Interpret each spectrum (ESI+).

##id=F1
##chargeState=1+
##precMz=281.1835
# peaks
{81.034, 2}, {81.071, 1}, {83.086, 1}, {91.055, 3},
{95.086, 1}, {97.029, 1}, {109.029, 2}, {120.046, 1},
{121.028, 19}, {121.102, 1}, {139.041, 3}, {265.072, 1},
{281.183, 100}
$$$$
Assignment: [M+Na]+ of C13H26N2O3; probably Leu-leu-ome, COC(=O)C(CC(C)C)NC(=O)C(N)CC(C)C or a near isomer. Class: Carboxylic acids and derivatives. Another ion of the same compound would help confirm this. Retention time: 2.6 min.
Peak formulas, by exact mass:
- 281.183 precursor
- 121.102 C9H13+ (loss of C4H13N2NaO3)
- 121.028 C7H5O2+ (loss of C6H21N2NaO)
- 109.029 C6H5O2+ (loss of C7H21N2NaO)
- 97.029 C5H5O2+ (loss of C8H21N2NaO)
- 95.086 C7H11+ (loss of C6H15N2NaO3)
- 91.055 C7H7+ (loss of C6H19N2NaO3)
- 83.086 C6H11+ (loss of C7H15N2NaO3)
- 81.071 C6H9+
- 81.034 C5H5O+

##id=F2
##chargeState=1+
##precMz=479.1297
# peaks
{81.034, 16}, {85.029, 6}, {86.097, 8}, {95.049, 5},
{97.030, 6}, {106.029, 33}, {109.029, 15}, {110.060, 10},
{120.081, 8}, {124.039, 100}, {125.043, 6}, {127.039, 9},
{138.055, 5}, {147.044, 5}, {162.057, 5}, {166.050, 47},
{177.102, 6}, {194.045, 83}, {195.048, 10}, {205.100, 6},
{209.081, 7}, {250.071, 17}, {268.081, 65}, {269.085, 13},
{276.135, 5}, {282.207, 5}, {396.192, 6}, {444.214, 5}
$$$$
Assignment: Low-mass fragments fit 138.055 C7H8NO2+, 127.039 C6H7O3+, 124.039 C6H6NO2+, 120.081 C8H10N+, 110.060 C6H8NO+, 109.029 C6H5O2+, 95.049 C6H7O+, 86.097 C5H12N+, 81.034 C5H5O+. No confident formula. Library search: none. Retention time: 2.6 min.

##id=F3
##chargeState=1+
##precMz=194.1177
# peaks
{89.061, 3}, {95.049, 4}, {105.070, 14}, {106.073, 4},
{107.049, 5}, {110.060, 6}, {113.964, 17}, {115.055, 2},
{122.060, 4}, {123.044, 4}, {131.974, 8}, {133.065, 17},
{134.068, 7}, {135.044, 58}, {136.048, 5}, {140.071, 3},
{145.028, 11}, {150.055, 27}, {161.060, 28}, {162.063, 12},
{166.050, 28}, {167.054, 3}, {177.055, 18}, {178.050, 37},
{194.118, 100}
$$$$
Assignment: Ion formula probably C11H16NO2+. Retention time: 2.6 min.

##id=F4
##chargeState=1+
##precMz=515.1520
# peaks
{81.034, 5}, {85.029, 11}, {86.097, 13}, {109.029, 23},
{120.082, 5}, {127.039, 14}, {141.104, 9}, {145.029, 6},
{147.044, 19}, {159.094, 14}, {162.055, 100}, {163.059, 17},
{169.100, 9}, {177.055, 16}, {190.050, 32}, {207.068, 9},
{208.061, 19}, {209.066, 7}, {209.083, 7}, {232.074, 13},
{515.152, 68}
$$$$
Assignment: Low-mass fragments fit 127.039 C6H7O3+, 109.029 C6H5O2+. No confident formula. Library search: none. Retention time: 2.6 min.

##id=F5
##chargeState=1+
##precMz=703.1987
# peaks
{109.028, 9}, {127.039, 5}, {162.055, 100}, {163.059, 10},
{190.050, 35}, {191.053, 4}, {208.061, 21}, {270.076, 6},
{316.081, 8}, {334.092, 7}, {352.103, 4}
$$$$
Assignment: Low-mass fragments fit 127.039 C6H7O3+, 109.028 C6H5O2+. No confident formula. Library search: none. Retention time: 2.6 min.

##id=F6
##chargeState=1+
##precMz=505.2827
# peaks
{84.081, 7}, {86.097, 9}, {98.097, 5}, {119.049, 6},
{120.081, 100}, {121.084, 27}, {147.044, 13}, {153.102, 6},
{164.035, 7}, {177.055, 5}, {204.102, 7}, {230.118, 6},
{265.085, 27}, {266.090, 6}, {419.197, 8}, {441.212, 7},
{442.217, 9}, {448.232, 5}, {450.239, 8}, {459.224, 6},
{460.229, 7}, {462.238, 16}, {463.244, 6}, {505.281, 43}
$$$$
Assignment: Low-mass fragments fit 153.102 C8H13N2O+, 120.081 C8H10N+, 98.097 C6H12N+, 86.097 C5H12N+, 84.081 C5H10N+. Possible markers: 120.081 (phenylalanine immonium). No confident formula. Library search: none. Retention time: 2.7 min.

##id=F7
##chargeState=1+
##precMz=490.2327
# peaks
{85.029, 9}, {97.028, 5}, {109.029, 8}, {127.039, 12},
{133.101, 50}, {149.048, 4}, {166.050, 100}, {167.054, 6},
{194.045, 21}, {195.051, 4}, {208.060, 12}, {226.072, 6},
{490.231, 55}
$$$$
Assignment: Ion formula probably C26H33N3NaO5+. A better scan would help confirm this. Retention time: 2.7 min.
Structure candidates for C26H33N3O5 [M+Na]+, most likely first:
- 0.05 COc1cc(C=CC(=O)N(CCCCN)CCCNC(=O)C=Cc2ccc(O)cc2)ccc1O
- 0.04 COc1cc(C=CC(=O)N(CCCN)CCCCNC(=O)C=Cc2ccc(O)cc2)ccc1O
- 0.03 COc1cc(C=CC(=O)N(CCCCNCCCN)C(=O)C=Cc2ccc(O)cc2)ccc1O (in silico)
- 0.03 COc1cc(C=CC(=O)NCCCCN(CCCN)C(=O)C=Cc2ccc(O)cc2)ccc1O
- 0.03 COc1cc(C=CC(=O)NCCCN(CCCCN)C(=O)C=Cc2ccc(O)cc2)ccc1O
- 0.82 none of these
Peak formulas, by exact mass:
- 490.231 precursor
- 226.072 C10H12NO5+
- 208.060 C10H10NO4+
- 194.045 C9H8NO4+
- 166.050 C8H8NO3+
- 133.101 C10H13+
- 127.039 C6H7O3+
- 109.029 C6H5O2+
- 97.028 C5H5O2+
- 85.029 C4H5O2+

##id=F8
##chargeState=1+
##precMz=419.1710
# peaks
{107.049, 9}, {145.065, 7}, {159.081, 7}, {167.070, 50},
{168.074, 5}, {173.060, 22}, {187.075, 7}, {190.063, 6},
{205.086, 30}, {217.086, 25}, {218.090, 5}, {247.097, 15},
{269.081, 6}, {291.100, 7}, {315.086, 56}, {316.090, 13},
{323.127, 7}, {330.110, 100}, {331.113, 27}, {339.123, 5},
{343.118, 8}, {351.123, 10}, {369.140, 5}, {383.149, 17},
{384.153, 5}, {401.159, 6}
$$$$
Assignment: [M+H]+ of C22H26O8; probably syringaresinol, COc1cc(C2OCC3C(c4cc(OC)c(O)c(OC)c4)OCC23)cc(OC)c1O or a near isomer. Retention time: 2.7 min.
Structure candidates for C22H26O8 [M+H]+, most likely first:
- 0.33 syringaresinol, COc1cc(C2OCC3C(c4cc(OC)c(O)c(OC)c4)OCC23)cc(OC)c1O
- 0.67 none of these
Peak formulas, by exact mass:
- 401.159 C22H25O7+ (loss of H2O)
- 383.149 C22H23O6+ (loss of 2 H2O)
- 351.123 C21H19O5+ (loss of CH8O3)
- 343.118 C19H19O6+ (loss of C3H8O2)
- 339.123 C20H19O5+ (loss of C2H8O3)
- 330.110 C18H18O6+•
- 323.127 C20H19O4+ (loss of C2H8O4)
- 315.086 C17H15O6+ (loss of C5H12O2)
- 269.081 C16H13O4+ (loss of C6H14O4)
- 247.097 C14H15O4+ (loss of C8H12O4)
- 217.086 C13H13O3+
- 205.086 C12H13O3+
- 187.075 C12H11O2+
- 173.060 C11H9O2+
- 167.070 C9H11O3+
- 159.081 C11H11O+
- 145.065 C10H9O+
- 107.049 C7H7O+

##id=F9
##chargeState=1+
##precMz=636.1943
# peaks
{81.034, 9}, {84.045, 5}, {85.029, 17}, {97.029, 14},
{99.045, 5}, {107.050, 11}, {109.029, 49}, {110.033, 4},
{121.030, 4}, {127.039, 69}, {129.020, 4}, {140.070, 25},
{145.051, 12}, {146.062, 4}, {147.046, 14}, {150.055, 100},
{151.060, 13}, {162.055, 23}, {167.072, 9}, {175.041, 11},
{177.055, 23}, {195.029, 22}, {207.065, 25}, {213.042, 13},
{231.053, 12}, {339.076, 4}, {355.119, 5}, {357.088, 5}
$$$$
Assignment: Low-mass fragments fit 127.039 C6H7O3+, 109.029 C6H5O2+, 85.029 C4H5O2+, 84.045 C4H6NO+, 81.034 C5H5O+. No confident formula. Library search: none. Retention time: 2.7 min.

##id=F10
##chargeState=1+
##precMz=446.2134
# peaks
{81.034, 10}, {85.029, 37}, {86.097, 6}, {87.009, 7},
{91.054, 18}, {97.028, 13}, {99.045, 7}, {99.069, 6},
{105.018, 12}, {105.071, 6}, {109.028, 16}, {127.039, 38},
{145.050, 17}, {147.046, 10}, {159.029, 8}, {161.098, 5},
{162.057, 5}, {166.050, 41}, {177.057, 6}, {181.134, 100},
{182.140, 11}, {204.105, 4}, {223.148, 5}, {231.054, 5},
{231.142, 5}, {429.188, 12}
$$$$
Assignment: Neutral losses: NH3 to 429.188. Ranked ion formulas (unconfirmed): C19H32N3O9+ 0.88. Assuming C19H32N3O9+: assigned ions: 429.188 C19H29N2O9+, 223.148 C17H19+, 181.134 C10H17N2O+, 166.050 C8H8NO3+, 159.029 C6H7O5+, 145.050 C6H9O4+, 127.039 C6H7O3+, 109.028 C6H5O2+, 105.018 C3H5O4+, 97.028 C5H5O2+, 91.054 C7H7+, 87.009 C3H3O3+, 86.097 C5H12N+, 85.029 C4H5O2+, 81.034 C5H5O+. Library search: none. Retention time: 2.7 min.

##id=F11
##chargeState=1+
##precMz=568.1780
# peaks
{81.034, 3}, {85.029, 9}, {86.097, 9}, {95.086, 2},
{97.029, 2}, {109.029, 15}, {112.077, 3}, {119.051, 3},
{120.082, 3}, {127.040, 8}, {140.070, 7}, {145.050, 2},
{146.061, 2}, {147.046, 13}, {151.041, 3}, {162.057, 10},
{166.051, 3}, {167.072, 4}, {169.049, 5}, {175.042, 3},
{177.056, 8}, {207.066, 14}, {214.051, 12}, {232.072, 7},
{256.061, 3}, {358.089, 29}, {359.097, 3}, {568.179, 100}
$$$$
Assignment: Low-mass fragments fit 109.029 C6H5O2+, 85.029 C4H5O2+, 81.034 C5H5O+. No confident formula. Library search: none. Retention time: 2.7 min.

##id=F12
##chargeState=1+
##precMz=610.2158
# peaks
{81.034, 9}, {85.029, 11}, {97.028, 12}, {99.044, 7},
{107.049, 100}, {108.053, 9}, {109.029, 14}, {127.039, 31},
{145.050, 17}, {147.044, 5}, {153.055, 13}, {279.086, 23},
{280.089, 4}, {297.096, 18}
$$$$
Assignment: Ion formula probably C28H36NO14+. Retention time: 2.7 min.
Peak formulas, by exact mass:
- 297.096 C14H17O7+
- 279.086 C14H15O6+
- 153.055 C8H9O3+
- 147.044 C9H7O2+
- 145.050 C6H9O4+
- 127.039 C6H7O3+
- 109.029 C6H5O2+
- 107.049 C7H7O+
- 99.044 C5H7O2+
- 97.028 C5H5O2+
- 85.029 C4H5O2+
- 81.034 C5H5O+

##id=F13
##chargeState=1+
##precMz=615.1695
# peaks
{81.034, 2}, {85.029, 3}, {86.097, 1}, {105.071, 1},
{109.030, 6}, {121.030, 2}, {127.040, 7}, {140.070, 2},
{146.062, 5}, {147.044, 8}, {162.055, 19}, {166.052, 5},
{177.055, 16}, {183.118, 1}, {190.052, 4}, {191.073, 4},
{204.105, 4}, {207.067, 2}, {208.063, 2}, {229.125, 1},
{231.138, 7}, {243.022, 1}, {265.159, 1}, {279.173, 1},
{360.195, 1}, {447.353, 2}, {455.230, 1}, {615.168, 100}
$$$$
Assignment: Ion formula C28H32NaO14+; adduct and structure open. Another ion of the same compound would help confirm this. Retention time: 2.7 min.

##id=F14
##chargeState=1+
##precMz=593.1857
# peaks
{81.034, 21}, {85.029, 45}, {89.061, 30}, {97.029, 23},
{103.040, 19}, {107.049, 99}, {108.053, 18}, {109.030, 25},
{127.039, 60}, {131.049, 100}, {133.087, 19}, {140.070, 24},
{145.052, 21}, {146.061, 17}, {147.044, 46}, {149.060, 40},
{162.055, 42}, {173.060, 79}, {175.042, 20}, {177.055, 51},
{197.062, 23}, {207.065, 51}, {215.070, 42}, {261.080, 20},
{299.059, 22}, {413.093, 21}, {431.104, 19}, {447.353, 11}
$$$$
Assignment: Likely formula C28H32O14 ([M+H]+, ion C28H33O14+). Retention time: 2.7 min.
Peak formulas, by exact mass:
- 413.093 C14H21O14+ (loss of C14H12)
- 215.070 C13H11O3+
- 207.065 C11H11O4+
- 177.055 C10H9O3+
- 173.060 C11H9O2+
- 149.060 C9H9O2+
- 147.044 C9H7O2+
- 133.087 C6H13O3+
- 131.049 C9H7O+
- 127.039 C6H7O3+
- 107.049 C7H7O+
- 103.040 C4H7O3+
- 89.061 C4H9O2+
- 85.029 C4H5O2+
- 81.034 C5H5O+

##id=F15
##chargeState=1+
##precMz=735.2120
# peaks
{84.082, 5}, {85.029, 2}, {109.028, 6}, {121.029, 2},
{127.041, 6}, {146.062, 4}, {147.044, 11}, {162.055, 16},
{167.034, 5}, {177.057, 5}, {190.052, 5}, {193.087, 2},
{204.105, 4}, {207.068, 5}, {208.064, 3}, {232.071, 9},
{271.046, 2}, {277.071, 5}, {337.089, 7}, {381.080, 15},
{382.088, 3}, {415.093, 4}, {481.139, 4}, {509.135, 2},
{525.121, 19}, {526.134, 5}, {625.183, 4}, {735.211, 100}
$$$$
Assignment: Low-mass fragments fit 109.028 C6H5O2+, 85.029 C4H5O2+. No confident formula. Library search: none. Retention time: 2.7 min.

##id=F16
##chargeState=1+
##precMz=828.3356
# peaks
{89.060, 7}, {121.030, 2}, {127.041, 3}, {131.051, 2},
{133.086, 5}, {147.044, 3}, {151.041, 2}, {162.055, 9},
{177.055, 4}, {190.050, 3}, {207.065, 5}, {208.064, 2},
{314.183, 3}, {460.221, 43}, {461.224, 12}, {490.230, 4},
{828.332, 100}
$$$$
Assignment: Likely formula C42H51N3O13 ([M+Na]+, ion C42H51N3NaO13+). Another ion of the same compound would help confirm this. Retention time: 2.7 min.
Peak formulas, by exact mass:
- 828.332 precursor
- 460.221 C25H31N3NaO4+
- 314.183 C16H25N3NaO2+
- 207.065 C11H11O4+
- 190.050 C10H8NO3+
- 177.055 C10H9O3+
- 162.055 C9H8NO2+
- 147.044 C9H7O2+
- 133.086 C6H13O3+
- 89.060 C4H9O2+

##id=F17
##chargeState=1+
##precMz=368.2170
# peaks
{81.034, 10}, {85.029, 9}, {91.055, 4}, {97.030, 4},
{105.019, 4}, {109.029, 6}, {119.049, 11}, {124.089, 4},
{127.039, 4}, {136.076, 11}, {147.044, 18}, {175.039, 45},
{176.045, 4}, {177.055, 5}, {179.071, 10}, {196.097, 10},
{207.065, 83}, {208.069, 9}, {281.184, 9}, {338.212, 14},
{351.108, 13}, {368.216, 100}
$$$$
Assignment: Low-mass fragments fit 136.076 C8H10NO+, 109.029 C6H5O2+, 85.029 C4H5O2+, 81.034 C5H5O+. No confident formula. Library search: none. Retention time: 2.7 min.

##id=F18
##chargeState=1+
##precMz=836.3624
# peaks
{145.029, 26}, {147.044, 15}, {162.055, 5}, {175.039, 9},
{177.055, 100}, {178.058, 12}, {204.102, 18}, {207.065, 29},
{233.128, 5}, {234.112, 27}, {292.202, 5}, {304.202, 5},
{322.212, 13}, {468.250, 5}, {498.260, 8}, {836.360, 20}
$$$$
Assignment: Likely formula C43H53N3O14 ([M+H]+, ion C43H54N3O14+). A better scan would help confirm this. Retention time: 2.7 min.
Peak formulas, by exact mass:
- 836.360 precursor
- 498.260 C27H36N3O6+
- 468.250 C26H34N3O5+
- 322.212 C17H28N3O3+
- 304.202 C17H26N3O2+
- 292.202 C16H26N3O2+
- 234.112 C13H16NO3+
- 233.128 C13H17N2O2+
- 207.065 C11H11O4+
- 204.102 C12H14NO2+
- 177.055 C10H9O3+
- 175.039 C10H7O3+
- 162.055 C9H8NO2+
- 147.044 C9H7O2+
- 145.029 C9H5O2+

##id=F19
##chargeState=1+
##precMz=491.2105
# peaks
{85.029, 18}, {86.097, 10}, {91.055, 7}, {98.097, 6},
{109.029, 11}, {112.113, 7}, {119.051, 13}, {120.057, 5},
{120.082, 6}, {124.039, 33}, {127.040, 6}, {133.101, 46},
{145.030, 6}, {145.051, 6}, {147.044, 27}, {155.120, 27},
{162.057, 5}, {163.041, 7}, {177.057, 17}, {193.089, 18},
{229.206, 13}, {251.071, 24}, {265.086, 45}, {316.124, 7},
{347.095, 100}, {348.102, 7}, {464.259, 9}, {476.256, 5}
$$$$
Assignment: Likely formula C20H36O12 ([M+Na]+, ion C20H36NaO12+). Another ion of the same compound would help confirm this. Retention time: 2.8 min.
Peak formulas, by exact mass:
- 347.095 C12H20NaO10+ (loss of C8H16O2)
- 265.086 C17H13O3+
- 251.071 C16H11O3+
- 147.044 C9H7O2+
- 133.101 C10H13+
- 91.055 C7H7+
- 85.029 C4H5O2+

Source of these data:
Sample origin: Zea mays
Mass spectrometer: Q-Exactive
Preparation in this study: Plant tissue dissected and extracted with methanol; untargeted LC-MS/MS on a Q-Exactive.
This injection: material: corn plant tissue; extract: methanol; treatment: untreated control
Study: Corn-Bacillus Interaction V
